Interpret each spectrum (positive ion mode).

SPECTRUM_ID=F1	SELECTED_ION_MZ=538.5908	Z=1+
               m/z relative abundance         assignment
           282.315                 33
           300.326                999        C19H42NO+
           328.357                 21
END
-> Ion formula C36H76NO+; adduct and structure open. A better scan would help confirm this. Confidence 0.93. RT = 72.5 min

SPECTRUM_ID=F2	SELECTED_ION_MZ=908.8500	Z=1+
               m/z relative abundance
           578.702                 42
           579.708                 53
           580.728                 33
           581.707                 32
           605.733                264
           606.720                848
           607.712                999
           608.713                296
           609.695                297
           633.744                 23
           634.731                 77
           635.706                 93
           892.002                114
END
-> Tentative composition C57H112NO6+. The selected precursor is its M+2 isotope peak. RT = 72.6 min

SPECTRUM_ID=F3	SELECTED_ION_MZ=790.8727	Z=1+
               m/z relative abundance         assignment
           296.332                  5         C20H42N+
           506.566                  6         C35H72N+
           520.582                  7         C36H74N+
           534.597                112         C37H76N+
           535.601                 38
           538.592                  9        C36H76NO+
           562.629                  7         C39H80N+
           772.864                 36 C54H110N+ (loss of H2O)
           773.869                 20
           790.873                999 C54H112NO+ (precursor)
END
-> Tentatively N,N-dioctadecyloctadecan-1-amine oxide, CCCCCCCCCCCCCCCCCC[N+]([O-])(CCCCCCCCCCCCCCCCCC)CCCCCCCCCCCCCCCCCC or a related isomer (C54H111NO, [M+H]+). Confidence 0.60. RT = 72.8 min.
Structure candidates for C54H111NO [M+H]+, most likely first: N,N-dioctadecyloctadecan-1-amine oxide, CCCCCCCCCCCCCCCCCC[N+]([O-])(CCCCCCCCCCCCCCCCCC)CCCCCCCCCCCCCCCCCC 0.60 | other 0.40

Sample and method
Species: Mus musculus; MERS coronavirus
Acquired on: LTQ Orbitrap Velos
Treatment: icMERS-CoV MA1 infection, 5x10^6 pfu
Time: day 4
Material: lung
Method: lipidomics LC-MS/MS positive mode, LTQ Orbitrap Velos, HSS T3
Strain: C57BL/6J-hDPP4
Dose: 5x10^6 pfu
Title: Mouse lung lipidome response to an icMERS coronavirus MM001
